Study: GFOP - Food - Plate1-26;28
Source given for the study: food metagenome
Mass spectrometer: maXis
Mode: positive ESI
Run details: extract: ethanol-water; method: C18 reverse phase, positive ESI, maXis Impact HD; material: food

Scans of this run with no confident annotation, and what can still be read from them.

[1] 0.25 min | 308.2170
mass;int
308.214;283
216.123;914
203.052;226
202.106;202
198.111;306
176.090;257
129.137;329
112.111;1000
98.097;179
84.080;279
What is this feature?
Ion C13H30N3O5+, likely [M+H]+ of C13H29N3O5; structure open. (p = 0.77).
Structure candidates for C13H29N3O5 [M+H]+, most likely first: NCCCNCCCCNCC(=O)C(O)C(O)C(O)CO (in silico), p=0.17 | none of these, p=0.83

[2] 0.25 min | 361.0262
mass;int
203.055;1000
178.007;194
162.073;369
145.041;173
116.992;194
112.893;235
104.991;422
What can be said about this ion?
Reads as inorganic or metal-containing ion. This scan alone may not settle the call. (p = 0.77)

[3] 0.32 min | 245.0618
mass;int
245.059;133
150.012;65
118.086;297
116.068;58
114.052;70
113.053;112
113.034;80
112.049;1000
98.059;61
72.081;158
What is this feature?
No confident match or formula.

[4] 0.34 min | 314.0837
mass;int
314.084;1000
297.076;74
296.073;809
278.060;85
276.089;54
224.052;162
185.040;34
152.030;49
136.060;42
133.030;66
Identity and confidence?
[M+Na]+ of C11H17NO8; a weak lead is N-Fructosyl pyroglutamate, O=C(O)C1CCC(=O)N1CC1(O)OC(CO)C(O)C1O or something close to it. (p = 0.52).
Structure candidates for C11H17NO8 [M+Na]+, most likely first: N-Fructosyl pyroglutamate, O=C(O)C1CCC(=O)N1CC1(O)OC(CO)C(O)C1O, p=0.17 | O=C(O)C1CCC(=O)N1CC1(O)OCC(O)C(O)C1O, p=0.09 | none of these, p=0.74

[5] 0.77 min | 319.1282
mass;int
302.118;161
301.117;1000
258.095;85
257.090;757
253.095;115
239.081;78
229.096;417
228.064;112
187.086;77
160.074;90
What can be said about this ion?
Ion C16H19N2O5+, likely [M+H]+ of C16H18N2O5; structure open. (p = 0.84)

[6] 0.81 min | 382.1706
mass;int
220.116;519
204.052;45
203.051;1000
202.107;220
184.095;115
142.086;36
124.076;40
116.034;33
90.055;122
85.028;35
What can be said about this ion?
[M+H]+ of C15H27NO10; a weak lead is CC(C)(COC1OC(CO)C(O)C(O)C1O)C(O)C(=O)NCCC(=O)O or something close to it. Class: Fatty Acyls. (p = 0.54).
Structure candidates for C15H27NO10 [M+H]+, most likely first: CC(C)(COC1OC(CO)C(O)C(O)C1O)C(O)C(=O)NCCC(=O)O, p=0.23 | none of these, p=0.77

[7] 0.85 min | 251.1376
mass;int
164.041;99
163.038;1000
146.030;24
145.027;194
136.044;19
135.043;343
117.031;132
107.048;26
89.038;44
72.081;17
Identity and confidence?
Fragments: 163.038 C9H7O3+, 135.043 C8H7O2+, 117.031 C8H5O+. Likely Caffeoyl putrescin, NCCCCNC(=O)C=Cc1ccc(O)c(O)c1 (C13H18N2O3, [M+H]+). Class: Cinnamic acids and derivatives. (p = 0.88).
Structure candidates for C13H18N2O3 [M+H]+, most likely first: Caffeoyl putrescin, NCCCCNC(=O)C=Cc1ccc(O)c(O)c1, p=0.88 | none of these, p=0.12

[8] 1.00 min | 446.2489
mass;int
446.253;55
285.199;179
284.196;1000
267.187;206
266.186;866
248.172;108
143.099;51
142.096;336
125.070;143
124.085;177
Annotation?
Ion C20H36N3O8+, likely [M+H]+ of C20H35N3O8; structure open. (p = 0.80)

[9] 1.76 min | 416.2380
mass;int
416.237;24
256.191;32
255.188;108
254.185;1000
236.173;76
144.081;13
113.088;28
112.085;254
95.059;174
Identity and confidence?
Ion C19H34N3O7+, likely [M+H]+ of C19H33N3O7; structure open. (p = 0.81)

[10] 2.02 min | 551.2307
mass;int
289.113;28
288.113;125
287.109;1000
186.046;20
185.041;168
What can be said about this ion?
Best ion formula, uncertain: C22H40NaO14+. (p = 0.70)

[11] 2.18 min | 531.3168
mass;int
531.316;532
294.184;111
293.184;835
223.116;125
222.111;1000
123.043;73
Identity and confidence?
Likely Kukoamine A, O=C(CCc1ccc(O)c(O)c1)NCCCNCCCCNCCCNC(=O)CCc1ccc(O)c(O)c1 (C28H42N4O6, [M+H]+). (p = 0.82).
Structure candidates for C28H42N4O6 [M+H]+, most likely first: Kukoamine A, O=C(CCc1ccc(O)c(O)c1)NCCCNCCCCNCCCNC(=O)CCc1ccc(O)c(O)c1, p=0.82 | Kukoamine B, NCCCN(CCCCNCCCNC(=O)CCc1ccc(O)c(O)c1)C(=O)CCc1ccc(O)c(O)c1, p=0.14 | none of these, p=0.04

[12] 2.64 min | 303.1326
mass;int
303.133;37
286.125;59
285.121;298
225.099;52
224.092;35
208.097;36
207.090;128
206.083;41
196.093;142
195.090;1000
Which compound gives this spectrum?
Tentatively Aspergillspin B, OCC(O)C(O)CC(O)c1nccc2c1[nH]c1ccccc12 (C16H18N2O4, [M+H]+). Class: Harmala alkaloids. (p = 0.63).
Structure candidates for C16H18N2O4 [M+H]+, most likely first: Aspergillspin B, OCC(O)C(O)CC(O)c1nccc2c1[nH]c1ccccc12, p=0.63 | none of these, p=0.37

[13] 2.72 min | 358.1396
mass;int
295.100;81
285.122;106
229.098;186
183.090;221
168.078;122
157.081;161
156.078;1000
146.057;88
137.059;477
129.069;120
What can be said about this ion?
Best ion formula, uncertain: C18H20N3O5+. (p = 0.59)

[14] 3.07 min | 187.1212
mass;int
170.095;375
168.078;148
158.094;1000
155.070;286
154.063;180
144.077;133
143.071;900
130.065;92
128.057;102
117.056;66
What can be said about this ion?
Tentatively Tetrahydroharman, CC1NCCc2c1[nH]c1ccccc21 (C12H14N2, [M+H]+). (p = 0.63).
Structure candidates for C12H14N2 [M+H]+, most likely first: Tetrahydroharman, CC1NCCc2c1[nH]c1ccccc21, p=0.63 | 1-methyl-2,3,4,5-tetrahydro-1H-pyrido[4,3-b]indole, CC1NCCc2[nH]c3ccccc3c21, p=0.06 | none of these, p=0.31

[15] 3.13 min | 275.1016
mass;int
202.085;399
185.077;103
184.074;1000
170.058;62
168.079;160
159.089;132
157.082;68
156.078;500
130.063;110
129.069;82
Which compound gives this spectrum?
Ranked ion formulas (unconfirmed): C14H15N2O4+, score 0.76. The first would be C14H14N2O4 as [M+H]+. Assuming C14H15N2O4+: main product ions: 202.085 C12H12NO2+, 184.074 C12H10NO+, 168.079 C12H10N+, 156.078 C11H10N+.

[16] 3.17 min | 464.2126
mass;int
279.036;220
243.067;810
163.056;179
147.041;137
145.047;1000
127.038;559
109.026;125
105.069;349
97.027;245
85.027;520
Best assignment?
Peaks explained: 243.067 C7H15O9+, 145.047 C6H9O4+, 127.038 C6H7O3+, 105.069 C8H9+, 97.027 C5H5O2+, 85.027 C4H5O2+. [M+NH4]+ of C20H30O11; a weak lead is OCC1OC(OCC2OC(OCCc3ccccc3)C(O)C(O)C2O)C(O)C(O)C1O or something close to it. Class: Organooxygen compounds. (p = 0.52).
Structure candidates for C20H30O11 [M+NH4]+, most likely first: OCC1OC(OCC2OC(OCCc3ccccc3)C(O)C(O)C2O)C(O)C(O)C1O, p=0.26 | Phenethyl sophoroside, OCC1OC(OC2C(OCCc3ccccc3)OC(CO)C(O)C2O)C(O)C(O)C1O, p=0.05 | CC(OC1OC(COC2OC(CO)C(O)C(O)C2O)C(O)C(O)C1O)c1ccccc1, p=0.03 | none of these, p=0.66

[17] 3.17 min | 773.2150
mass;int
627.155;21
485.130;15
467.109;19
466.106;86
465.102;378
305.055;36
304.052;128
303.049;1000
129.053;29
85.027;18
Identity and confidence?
[M+H]+ of C33H40O21; a weak lead is CC1OC(OCC2OC(Oc3cc(O)c4c(=O)c(OC5OC(CO)C(O)C(O)C5O)c(-c5ccc(O)c(O)c5)oc4c3)C(O)C(O)C2O)C(O)C(O)C1O or something close to it. (p = 0.53)

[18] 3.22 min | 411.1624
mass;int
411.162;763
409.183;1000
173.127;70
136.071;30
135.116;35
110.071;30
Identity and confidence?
Ion formula C18H28NaO9+; adduct and structure open. This scan alone may not settle the call. Some main peaks are unassigned, so the spectrum may be mixed.

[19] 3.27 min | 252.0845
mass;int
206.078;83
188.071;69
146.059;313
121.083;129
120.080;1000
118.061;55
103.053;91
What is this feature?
Assigned ions: 146.059 C9H8NO+, 120.080 C8H10N+. Tentatively n-carboxyacetyl-d-phenylalanine, O=C(O)CC(=O)NC(Cc1ccccc1)C(=O)O (C12H13NO5, [M+H]+). (p = 0.52).
Structure candidates for C12H13NO5 [M+H]+, most likely first: n-carboxyacetyl-d-phenylalanine, O=C(O)CC(=O)NC(Cc1ccccc1)C(=O)O, p=0.52 | none of these, p=0.48

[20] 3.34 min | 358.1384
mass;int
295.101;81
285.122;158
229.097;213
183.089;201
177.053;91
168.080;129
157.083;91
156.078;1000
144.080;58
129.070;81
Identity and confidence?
Best ion formula, uncertain: C18H20N3O5+. (p = 0.59)

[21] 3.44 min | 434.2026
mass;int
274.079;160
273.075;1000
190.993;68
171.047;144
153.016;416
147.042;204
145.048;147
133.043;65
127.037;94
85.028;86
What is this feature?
Ion formula C19H32NO10+; adduct and structure open.

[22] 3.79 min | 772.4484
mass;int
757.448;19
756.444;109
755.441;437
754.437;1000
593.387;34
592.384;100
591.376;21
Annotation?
Ion C39H66NO14+, likely [M+H]+ of C39H65NO14; structure open. (p = 0.77)

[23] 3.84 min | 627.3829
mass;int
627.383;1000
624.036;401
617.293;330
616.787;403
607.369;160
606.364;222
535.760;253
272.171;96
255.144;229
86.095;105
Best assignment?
Best ion formula, uncertain: C28H51N8O8+. This scan alone may not settle the call. Some main peaks are unassigned, so the spectrum may be mixed.

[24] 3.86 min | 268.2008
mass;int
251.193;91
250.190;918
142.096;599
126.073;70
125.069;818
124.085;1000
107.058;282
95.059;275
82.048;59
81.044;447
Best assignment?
Peaks explained: 250.190 C14H24N3O+, 142.096 C6H12N3O+, 125.069 C6H9N2O+, 124.085 C6H10N3+, 107.058 C6H7N2+, 81.044 C4H5N2+. Tentatively CCCCCCCC(=O)NC(CO)Cc1cnc[nH]1 (C14H25N3O2, [M+H]+). Class: Fatty Acyls. (p = 0.64).
Structure candidates for C14H25N3O2 [M+H]+, most likely first: CCCCCCCC(=O)NC(CO)Cc1cnc[nH]1, p=0.64 | none of these, p=0.36

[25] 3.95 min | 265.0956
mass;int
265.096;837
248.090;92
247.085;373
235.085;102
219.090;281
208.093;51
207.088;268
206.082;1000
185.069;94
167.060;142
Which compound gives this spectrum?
Assigned ions: 247.085 C16H11N2O+, 219.090 C15H11N2+. Likely Perlolyrine, OCc1ccc(-c2nccc3c2[nH]c2ccccc23)o1 (C16H12N2O2, [M+H]+). (p = 0.74).
Structure candidates for C16H12N2O2 [M+H]+, most likely first: Perlolyrine, OCc1ccc(-c2nccc3c2[nH]c2ccccc23)o1, p=0.74 | none of these, p=0.26

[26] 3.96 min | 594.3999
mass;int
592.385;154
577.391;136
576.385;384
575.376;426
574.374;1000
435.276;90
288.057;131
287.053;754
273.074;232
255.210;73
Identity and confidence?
Best ion formula, uncertain: C33H56NO8+. Class: Steroids and steroid derivatives. (p = 0.85)

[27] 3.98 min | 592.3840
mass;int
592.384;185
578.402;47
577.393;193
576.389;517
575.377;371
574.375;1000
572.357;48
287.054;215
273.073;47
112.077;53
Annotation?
Best ion formula, uncertain: C33H54NO8+.

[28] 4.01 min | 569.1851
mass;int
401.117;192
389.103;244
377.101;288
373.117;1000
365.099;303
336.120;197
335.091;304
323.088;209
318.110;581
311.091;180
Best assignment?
Ion formula C26H33O14+; adduct and structure open. Class: Flavonoids. This scan alone may not settle the call. (p = 0.97)

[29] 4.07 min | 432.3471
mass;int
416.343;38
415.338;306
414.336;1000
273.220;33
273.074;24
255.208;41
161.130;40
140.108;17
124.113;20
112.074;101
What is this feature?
[M+H]+ of C27H45NO3; a weak lead is CC1CNC2C(C)C3C(CC4C5CCC6CC(O)CCC6(C)C5CCC43C)OC2(O)C1 or something close to it. Class: Steroids and steroid derivatives. (p = 0.51).
Structure candidates for C27H45NO3 [M+H]+, most likely first: CC1CNC2C(C)C3C(CC4C5CCC6CC(O)CCC6(C)C5CCC43C)OC2(O)C1, p=0.35 | CC1CNC2(CC1O)OC1CC3C4CCC5CC(O)CCC5(C)C4CCC3(C)C1C2C, p=0.06 | Peimine, CC1CCC2N(C1)CC1C3CC4C(CC(O)C5CC(O)CCC54C)C3CCC1C2(C)O, p=0.03 | none of these, p=0.56

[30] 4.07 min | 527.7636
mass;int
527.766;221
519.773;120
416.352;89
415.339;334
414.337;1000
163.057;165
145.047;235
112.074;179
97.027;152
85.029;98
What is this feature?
By mass alone: 85.029 C4H5O2+.

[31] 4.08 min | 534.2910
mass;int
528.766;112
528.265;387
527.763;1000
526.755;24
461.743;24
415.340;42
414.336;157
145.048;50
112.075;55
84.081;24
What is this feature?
Best ion formula, uncertain: C25H44NO11+. Some main peaks are unassigned, so the spectrum may be mixed.

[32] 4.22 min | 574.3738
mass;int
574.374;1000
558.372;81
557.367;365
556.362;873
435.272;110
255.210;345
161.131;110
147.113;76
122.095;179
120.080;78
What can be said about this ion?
Best ion formula, uncertain: C33H52NO7+. This ion alone may not settle the call. (p = 0.56)

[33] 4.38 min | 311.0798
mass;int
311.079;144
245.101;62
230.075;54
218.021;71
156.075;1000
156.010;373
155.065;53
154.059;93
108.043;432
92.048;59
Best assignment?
Fragments: 156.075 C6H10N3O2+, 108.043 C6H6NO+. Likely Sulfadimethoxine, COc1cc(NS(=O)(=O)c2ccc(N)cc2)nc(OC)n1 (C12H14N4O4S, [M+H]+). Class: Benzene and substituted derivatives. (p = 0.79).
Structure candidates for C12H14N4O4S [M+H]+, most likely first: Sulfadimethoxine, COc1cc(NS(=O)(=O)c2ccc(N)cc2)nc(OC)n1, p=0.79 | sulphamoprine, COc1cc(OC)nc(NS(=O)(=O)c2ccc(N)cc2)n1, p=0.09 | Sulfadoxine, COc1ncnc(NS(=O)(=O)c2ccc(N)cc2)c1OC, p=0.05 | none of these, p=0.07

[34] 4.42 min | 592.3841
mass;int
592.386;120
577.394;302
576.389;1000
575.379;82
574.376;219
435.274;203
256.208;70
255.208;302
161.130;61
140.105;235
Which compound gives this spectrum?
Ion C33H54NO8+, likely [M+H]+ of C33H53NO8; structure open.
